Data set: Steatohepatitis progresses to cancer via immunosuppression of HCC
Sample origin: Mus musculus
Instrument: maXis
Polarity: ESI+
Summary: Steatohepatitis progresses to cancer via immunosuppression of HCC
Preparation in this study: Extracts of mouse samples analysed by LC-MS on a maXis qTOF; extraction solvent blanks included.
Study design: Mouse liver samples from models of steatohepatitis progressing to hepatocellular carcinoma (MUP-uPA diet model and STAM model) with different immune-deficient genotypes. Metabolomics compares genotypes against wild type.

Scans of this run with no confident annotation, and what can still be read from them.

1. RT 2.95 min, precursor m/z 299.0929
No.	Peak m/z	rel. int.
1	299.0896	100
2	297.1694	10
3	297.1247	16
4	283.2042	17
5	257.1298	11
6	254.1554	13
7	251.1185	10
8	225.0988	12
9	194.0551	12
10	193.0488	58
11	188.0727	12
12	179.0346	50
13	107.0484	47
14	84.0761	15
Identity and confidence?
Best ion formula, uncertain: C17H15O5+.

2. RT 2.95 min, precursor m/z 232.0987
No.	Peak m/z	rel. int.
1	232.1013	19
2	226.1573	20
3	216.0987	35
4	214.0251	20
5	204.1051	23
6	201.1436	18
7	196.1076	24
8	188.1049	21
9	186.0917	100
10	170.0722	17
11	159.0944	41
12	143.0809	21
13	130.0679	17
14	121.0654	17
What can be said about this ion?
The ion is C13H14NO3+. This scan alone may not settle the call. Some main peaks are unassigned, so the spectrum may be mixed.

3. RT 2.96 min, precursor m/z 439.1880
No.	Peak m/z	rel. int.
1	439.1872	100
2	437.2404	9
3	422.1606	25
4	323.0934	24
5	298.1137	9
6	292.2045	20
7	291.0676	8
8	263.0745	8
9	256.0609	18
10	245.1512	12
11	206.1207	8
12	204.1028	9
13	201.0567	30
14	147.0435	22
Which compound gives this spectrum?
Best ion formula, uncertain: C24H27N2O6+. Estimated probability 0.76.
Peaks:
  147.0435 C9H7O2+
  204.1028 C12H14NO2+
  256.0609 C14H10NO4+
  292.2045 C21H26N+
  323.0934 C22H13NO2+•
  422.1606 C24H24NO6+
  439.1872 C24H27N2O6+ precursor

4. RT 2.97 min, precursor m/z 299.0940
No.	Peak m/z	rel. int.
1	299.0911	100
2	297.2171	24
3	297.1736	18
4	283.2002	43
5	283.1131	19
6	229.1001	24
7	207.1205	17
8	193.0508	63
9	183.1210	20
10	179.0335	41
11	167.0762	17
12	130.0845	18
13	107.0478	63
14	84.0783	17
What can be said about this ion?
Best ion formula, uncertain: C17H15O5+. This scan alone may not settle the call.

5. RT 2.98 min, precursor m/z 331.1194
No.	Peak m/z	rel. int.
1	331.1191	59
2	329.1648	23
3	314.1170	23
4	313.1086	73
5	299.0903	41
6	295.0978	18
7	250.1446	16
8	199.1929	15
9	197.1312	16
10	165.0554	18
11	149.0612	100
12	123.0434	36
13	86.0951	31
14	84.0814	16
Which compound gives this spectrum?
Losses from the precursor: H2O to 313.1086, 2 H2O to 295.0978. Small ions: 84.0814 C5H10N+. Often a marker: 84.0814 (lysine or pipecolate immonium); isomers are possible.

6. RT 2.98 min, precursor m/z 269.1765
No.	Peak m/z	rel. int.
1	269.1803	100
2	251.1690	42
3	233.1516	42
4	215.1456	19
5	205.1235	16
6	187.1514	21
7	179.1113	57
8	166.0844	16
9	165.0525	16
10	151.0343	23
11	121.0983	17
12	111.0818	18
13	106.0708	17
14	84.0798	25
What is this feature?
Small ions: 84.0798 C5H10N+. Often a marker: 84.0798 (lysine or pipecolate immonium); isomers are possible.

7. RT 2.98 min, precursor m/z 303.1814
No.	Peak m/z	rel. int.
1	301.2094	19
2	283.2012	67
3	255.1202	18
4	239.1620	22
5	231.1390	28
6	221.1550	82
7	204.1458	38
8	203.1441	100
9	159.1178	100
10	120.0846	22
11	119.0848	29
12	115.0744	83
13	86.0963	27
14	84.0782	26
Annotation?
Small ions: 119.0848 C9H11+, 86.0963 C5H12N+. Often a marker: 86.0963 (leucine or isoleucine immonium); isomers are possible.

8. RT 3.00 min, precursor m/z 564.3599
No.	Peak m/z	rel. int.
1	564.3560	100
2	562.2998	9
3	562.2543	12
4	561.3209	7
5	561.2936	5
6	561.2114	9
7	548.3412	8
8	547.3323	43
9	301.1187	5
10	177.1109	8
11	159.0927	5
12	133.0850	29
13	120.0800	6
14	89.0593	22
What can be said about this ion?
Likely dodecaethylene glycol, OCCOCCOCCOCCOCCOCCOCCOCCOCCOCCOCCOCCO (C24H50O13, [M+NH4]+). Estimated probability 0.83.
Peaks:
  89.0593 C4H9O2+ (piece *CCOCCO)
  133.0850 C6H13O3+ (piece *CCOCCOCCO)
  547.3323 C24H51O13+
  564.3560 C24H54NO13+ precursor
Candidates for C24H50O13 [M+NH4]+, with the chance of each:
  dodecaethylene glycol, OCCOCCOCCOCCOCCOCCOCCOCCOCCOCCOCCOCCO: 83%
  not listed: 17%
